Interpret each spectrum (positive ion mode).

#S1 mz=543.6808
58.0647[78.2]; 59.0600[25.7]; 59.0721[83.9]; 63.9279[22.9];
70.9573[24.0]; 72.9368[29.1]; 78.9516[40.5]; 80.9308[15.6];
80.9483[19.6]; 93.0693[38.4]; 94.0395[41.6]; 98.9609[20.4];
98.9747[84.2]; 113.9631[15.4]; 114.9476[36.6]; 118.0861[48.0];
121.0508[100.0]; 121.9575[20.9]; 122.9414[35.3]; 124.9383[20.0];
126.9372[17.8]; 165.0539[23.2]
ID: Likely inorganic or metal-containing ion. Retention 23.4 min.

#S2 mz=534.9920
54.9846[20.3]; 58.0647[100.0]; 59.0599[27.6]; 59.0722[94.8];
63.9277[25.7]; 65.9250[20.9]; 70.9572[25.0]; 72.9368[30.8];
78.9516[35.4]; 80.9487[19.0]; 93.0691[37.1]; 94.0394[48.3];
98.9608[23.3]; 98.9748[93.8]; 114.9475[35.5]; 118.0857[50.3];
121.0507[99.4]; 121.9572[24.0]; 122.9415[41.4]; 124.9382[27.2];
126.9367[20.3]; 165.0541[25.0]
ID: Likely inorganic or metal-containing ion. Retention 23.5 min.

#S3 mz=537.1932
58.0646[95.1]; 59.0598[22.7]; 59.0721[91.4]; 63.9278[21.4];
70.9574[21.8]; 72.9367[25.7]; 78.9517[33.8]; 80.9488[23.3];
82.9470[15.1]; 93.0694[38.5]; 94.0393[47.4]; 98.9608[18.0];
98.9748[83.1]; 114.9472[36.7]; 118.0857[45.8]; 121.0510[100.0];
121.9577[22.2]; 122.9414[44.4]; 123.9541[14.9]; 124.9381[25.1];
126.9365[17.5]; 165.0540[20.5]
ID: Low-mass fragments fit 121.0510 C5H5N4+. No confident formula. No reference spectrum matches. Retention 23.5 min.

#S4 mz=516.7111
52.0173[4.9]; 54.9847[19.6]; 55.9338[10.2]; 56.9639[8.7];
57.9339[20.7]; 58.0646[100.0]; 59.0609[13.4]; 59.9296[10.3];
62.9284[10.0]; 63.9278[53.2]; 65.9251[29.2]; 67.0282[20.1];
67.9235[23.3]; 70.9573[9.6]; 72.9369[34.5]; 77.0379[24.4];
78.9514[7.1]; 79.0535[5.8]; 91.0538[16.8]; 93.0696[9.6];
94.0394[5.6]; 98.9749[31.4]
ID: Likely inorganic or metal-containing ion. Retention 23.5 min.

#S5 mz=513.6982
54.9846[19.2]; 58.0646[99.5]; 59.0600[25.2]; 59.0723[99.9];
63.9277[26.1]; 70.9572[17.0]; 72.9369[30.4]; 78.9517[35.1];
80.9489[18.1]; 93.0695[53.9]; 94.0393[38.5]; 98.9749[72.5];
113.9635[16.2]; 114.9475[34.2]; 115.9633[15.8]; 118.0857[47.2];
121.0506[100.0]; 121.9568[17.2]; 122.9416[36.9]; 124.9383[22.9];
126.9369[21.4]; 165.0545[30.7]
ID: Likely inorganic or metal-containing ion. Retention 23.5 min.

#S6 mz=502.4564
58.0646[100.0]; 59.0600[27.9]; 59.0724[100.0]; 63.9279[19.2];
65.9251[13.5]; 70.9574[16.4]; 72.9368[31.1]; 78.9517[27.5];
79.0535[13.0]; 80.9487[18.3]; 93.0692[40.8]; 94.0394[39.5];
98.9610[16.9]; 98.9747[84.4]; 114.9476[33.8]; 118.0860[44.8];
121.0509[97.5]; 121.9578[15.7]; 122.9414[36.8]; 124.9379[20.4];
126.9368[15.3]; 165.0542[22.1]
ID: Low-mass fragments fit 121.0509 C5H5N4+, 118.0860 C5H12NO2+, 59.0600 C2H7N2+. No confident formula. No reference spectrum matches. Retention 23.5 min.

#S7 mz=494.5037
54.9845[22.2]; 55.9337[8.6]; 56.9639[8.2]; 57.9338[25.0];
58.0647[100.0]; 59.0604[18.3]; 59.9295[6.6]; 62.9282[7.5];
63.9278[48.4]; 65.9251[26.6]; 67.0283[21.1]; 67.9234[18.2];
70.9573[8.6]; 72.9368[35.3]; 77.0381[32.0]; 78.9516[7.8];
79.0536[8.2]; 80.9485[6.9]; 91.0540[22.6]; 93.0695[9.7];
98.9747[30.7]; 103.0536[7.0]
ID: Low-mass fragments fit 93.0695 C7H9+, 91.0540 C7H7+, 59.0604 C2H7N2+. No confident formula. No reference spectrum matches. Retention 23.6 min.

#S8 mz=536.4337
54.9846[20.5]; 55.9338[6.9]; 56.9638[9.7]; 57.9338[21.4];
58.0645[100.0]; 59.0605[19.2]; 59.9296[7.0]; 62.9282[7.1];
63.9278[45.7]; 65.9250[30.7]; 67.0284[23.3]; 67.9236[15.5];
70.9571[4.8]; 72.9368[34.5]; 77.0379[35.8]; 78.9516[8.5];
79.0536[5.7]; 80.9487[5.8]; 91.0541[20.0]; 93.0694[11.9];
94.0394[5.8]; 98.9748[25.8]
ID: Low-mass fragments fit 91.0541 C7H7+, 59.0605 C2H7N2+. No confident formula. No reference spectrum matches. Retention 23.6 min.

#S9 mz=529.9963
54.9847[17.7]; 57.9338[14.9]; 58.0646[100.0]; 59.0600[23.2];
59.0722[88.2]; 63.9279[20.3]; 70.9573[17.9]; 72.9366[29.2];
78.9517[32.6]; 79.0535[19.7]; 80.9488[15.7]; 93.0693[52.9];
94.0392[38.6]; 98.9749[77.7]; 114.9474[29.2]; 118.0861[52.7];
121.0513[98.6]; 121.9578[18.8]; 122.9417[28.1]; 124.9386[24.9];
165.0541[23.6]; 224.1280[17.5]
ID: Low-mass fragments fit 121.0513 C5H5N4+, 118.0861 C5H12NO2+, 59.0600 C2H7N2+. No confident formula. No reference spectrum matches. Retention 23.6 min.

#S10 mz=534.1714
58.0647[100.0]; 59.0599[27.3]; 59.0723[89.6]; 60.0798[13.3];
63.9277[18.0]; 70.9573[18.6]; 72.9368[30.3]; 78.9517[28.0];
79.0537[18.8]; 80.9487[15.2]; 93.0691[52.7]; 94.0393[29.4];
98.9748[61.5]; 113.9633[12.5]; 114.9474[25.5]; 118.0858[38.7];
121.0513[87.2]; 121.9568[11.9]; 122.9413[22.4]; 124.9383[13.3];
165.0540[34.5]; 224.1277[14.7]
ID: Low-mass fragments fit 121.0513 C5H5N4+. No confident formula. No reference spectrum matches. Retention 23.7 min.

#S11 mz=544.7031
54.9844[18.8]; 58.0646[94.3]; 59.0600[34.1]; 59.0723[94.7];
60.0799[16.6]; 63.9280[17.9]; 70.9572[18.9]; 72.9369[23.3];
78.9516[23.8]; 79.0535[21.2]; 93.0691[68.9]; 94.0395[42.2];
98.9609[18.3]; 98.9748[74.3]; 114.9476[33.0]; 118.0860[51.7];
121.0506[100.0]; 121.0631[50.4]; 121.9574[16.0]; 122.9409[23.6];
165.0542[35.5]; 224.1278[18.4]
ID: Low-mass fragments fit 121.0506 C5H5N4+, 118.0860 C5H12NO2+, 59.0600 C2H7N2+. No confident formula. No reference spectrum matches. Retention 23.7 min.

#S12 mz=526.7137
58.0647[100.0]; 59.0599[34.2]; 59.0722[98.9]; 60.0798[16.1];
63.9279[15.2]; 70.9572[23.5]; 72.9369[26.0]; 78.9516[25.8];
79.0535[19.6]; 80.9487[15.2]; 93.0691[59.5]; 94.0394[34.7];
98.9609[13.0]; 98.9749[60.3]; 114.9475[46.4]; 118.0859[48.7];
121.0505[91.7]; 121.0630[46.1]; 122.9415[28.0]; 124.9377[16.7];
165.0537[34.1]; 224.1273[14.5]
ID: Low-mass fragments fit 121.0505 C5H5N4+, 118.0859 C5H12NO2+, 58.0647 C3H8N+. No confident formula. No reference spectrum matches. Retention 23.7 min.

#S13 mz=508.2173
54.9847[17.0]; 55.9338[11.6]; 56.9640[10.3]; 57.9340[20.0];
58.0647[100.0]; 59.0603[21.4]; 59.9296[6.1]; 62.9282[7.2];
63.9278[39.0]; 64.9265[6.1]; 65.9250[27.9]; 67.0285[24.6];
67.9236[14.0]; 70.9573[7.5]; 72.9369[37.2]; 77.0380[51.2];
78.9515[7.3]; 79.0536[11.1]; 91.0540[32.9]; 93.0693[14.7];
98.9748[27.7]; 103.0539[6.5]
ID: Tentative composition C25H34NO10+. Much of the strong signal is not assigned to this ion. Retention 23.7 min.

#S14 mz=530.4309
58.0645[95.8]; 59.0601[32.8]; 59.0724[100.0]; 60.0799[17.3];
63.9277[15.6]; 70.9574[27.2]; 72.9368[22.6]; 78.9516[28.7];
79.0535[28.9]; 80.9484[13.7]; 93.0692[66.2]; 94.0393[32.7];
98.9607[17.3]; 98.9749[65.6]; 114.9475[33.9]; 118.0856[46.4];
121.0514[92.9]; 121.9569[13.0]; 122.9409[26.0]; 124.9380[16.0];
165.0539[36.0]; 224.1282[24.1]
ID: Low-mass fragments fit 121.0514 C5H5N4+, 59.0601 C2H7N2+. No confident formula. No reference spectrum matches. Retention 23.7 min.

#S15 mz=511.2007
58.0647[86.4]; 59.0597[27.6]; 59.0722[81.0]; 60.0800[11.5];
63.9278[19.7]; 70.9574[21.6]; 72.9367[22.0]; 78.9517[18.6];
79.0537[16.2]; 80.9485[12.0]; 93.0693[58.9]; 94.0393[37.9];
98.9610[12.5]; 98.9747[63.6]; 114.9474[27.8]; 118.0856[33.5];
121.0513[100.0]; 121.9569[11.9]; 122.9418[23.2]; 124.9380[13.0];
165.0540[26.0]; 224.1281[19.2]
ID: Low-mass fragments fit 121.0513 C5H5N4+. No confident formula. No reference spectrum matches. Retention 23.8 min.

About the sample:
Species named by the depositors: Water
Study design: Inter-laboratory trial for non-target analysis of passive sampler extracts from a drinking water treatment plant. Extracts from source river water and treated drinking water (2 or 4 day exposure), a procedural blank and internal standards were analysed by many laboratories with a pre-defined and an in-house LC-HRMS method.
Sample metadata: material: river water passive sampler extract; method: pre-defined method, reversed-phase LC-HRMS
Tags: Network
Repository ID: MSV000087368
